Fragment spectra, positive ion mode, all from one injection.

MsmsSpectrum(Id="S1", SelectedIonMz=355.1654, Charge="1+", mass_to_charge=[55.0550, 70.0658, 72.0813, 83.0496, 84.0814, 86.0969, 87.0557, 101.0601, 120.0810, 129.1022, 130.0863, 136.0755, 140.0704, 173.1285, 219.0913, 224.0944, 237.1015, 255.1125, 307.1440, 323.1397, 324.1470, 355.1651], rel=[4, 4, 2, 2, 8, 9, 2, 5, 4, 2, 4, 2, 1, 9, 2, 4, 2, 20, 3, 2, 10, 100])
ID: Ion formula probably C20H23N2O4+. Estimated probability 0.69. Retention 2.4 min.
Peak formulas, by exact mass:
355.1651 C20H23N2O4+ (precursor)
324.1470 C19H20N2O3+•
323.1397 C19H19N2O3+ (loss of CH4O)
307.1440 C19H19N2O2+ (loss of CH4O2)
255.1125 C15H15N2O2+ (loss of C5H8O2)
237.1015 C15H13N2O+ (loss of C5H10O3)
224.0944 C14H12N2O+•
219.0913 C15H11N2+ (loss of C5H12O4)
173.1285 C8H17N2O2+ (loss of C12H6O2)
140.0704 C7H10NO2+
136.0755 C8H10NO+
130.0863 C6H12NO2+
129.1022 C6H13N2O+
120.0810 C8H10N+
101.0601 C5H9O2+
87.0557 C3H7N2O+
86.0969 C5H12N+
84.0814 C5H10N+
83.0496 C5H7O+
72.0813 C4H10N+
70.0658 C4H8N+
55.0550 C4H7+

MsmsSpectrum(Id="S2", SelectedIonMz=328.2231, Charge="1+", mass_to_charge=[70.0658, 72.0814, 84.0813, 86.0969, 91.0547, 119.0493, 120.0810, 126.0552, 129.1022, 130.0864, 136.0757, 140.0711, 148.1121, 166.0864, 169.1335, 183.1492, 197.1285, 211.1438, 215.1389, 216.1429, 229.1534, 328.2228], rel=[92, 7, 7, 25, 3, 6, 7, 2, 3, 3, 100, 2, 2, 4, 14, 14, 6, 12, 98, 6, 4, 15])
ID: Tentatively Ile-Pro-Val, CCC(C)C(N)C(=O)N1CCCC1C(=O)NC(C(=O)O)C(C)C or a related isomer (C16H29N3O4, [M+H]+). Estimated probability 0.52. Retention 2.4 min.
Peak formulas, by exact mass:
328.2228 C16H30N3O4+ (precursor)
215.1389 C10H19N2O3+ (loss of C6H11NO)
211.1438 C11H19N2O2+ (loss of C5H11NO2)
197.1285 C10H17N2O2+ (loss of C6H13NO2)
183.1492 C10H19N2O+ (loss of C6H11NO3)
169.1335 C9H17N2O+ (loss of C7H13NO3)
166.0864 C9H12NO2+ (loss of C7H18N2O2)
136.0757 C8H10NO+ (loss of C8H20N2O3)
120.0810 C8H10N+
119.0493 C8H7O+
86.0969 C5H12N+
84.0813 C5H10N+
72.0814 C4H10N+
70.0658 C4H8N+

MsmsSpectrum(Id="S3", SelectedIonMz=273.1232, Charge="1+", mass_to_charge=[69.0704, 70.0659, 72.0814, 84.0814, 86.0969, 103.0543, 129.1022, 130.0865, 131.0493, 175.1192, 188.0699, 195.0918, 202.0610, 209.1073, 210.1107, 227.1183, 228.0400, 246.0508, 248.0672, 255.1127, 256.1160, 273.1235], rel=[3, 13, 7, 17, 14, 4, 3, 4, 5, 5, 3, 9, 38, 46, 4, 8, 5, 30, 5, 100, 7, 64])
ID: C15H17N2O3+; most likely C15H16N2O3 as [M+H]+. No structure assigned. Estimated probability 0.73. Retention 2.4 min.
Peak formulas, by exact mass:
273.1235 C15H17N2O3+ (precursor)
255.1127 C15H15N2O2+ (loss of H2O)
227.1183 C14H15N2O+ (loss of CH2O2)
209.1073 C14H13N2+ (loss of CH2O2 + H2O)
195.0918 C13H11N2+ (loss of C2H6O3)
131.0493 C9H7O+ (loss of C6H10N2O2)
103.0543 C8H7+ (loss of C7H10N2O3)
86.0969 C5H12N+ (loss of C10H5NO3)
84.0814 C5H10N+ (loss of C10H7NO3)
72.0814 C4H10N+
70.0659 C4H8N+

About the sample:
Species: Rattus norvegicus
MS platform: Q Exactive
Study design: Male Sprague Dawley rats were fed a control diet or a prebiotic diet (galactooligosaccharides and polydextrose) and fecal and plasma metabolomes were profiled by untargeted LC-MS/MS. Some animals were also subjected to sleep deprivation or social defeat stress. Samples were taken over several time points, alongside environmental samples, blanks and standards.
Sample: latitude and longitude as deposited: 42.06 N, 87.67 W; method: C18 reverse phase, positive mode, Q Exactive; treatment: prebiotic diet (GOS and polydextrose); time: time point 1; material: feces; extract: methanol-water methanol-water (1:1); strain: Sprague Dawley
Data set: ONR Primary - Stool and Plasma
